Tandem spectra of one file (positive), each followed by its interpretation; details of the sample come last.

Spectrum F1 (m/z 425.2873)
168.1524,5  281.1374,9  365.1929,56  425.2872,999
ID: Composition C22H42NaO6+; not identified further. Another ion of the same compound would help confirm this. tR 439 s.

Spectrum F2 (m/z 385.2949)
57.0703,102(C4H9+)  69.0338,837(C4H5O+)  71.0858,108(C5H11+)  81.0336,196(C5H5O+)  83.0492,497(C5H7O+)  95.0857,116(C7H11+)  99.0440,214(C5H7O2+)  111.0441,241(C6H7O2+)  129.0545,999(C6H9O3+)  385.2954,158(C22H41O5+ (precursor))
ID: [M+H-H2O]+ of C22H42O6; a weak lead is Span 40, CCCCCCCCCCCCCCCC(=O)OCC(O)C1OCC(O)C1O or something close to it. Confidence 0.64. tR 440 s.
Chance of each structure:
Span 40, CCCCCCCCCCCCCCCC(=O)OCC(O)C1OCC(O)C1O as [M+H-H2O]+ (0.64)
CCCCCCCCCCCCCCCC(=O)OC1COC2C(O)COC12 as [M+H]+ (0.18)
none of these (0.18)

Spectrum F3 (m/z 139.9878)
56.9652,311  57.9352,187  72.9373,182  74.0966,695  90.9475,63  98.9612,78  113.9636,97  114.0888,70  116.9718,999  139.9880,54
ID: Reads as inorganic or metal-containing ion. Confidence 0.80. tR 448 s.

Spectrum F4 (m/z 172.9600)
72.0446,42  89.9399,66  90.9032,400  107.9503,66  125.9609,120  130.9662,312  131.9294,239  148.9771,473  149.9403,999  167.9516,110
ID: Reads as inorganic or metal-containing ion. Confidence 0.80. tR 448 s.

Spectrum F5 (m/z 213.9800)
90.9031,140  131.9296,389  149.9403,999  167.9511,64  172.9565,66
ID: Reads as inorganic or metal-containing ion. Confidence 0.80. tR 451 s.

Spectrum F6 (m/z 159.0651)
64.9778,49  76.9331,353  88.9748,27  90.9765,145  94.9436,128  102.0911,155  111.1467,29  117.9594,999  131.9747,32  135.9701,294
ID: Reads as inorganic or metal-containing ion. Confidence 0.80. tR 451 s.

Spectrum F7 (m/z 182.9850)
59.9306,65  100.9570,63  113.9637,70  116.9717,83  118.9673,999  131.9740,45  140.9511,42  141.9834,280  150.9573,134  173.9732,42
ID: Reads as inorganic or metal-containing ion. Confidence 0.80. tR 454 s.

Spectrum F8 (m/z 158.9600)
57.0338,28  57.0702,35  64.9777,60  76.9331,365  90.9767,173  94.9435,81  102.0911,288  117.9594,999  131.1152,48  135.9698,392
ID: Reads as inorganic or metal-containing ion. Confidence 0.80. tR 454 s.

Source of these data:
Organism or sample type: Homo sapiens
Mass spectrometer: Q Exactive
This injection: extract: methanol-water (4:1); sampling clock time: 8:05; clinical group: healthy baseline; method: C18 positive mode Q Exactive; time: Visit1; material: blood plasma
Project: ONR Primary - Human-Plasma
Accession: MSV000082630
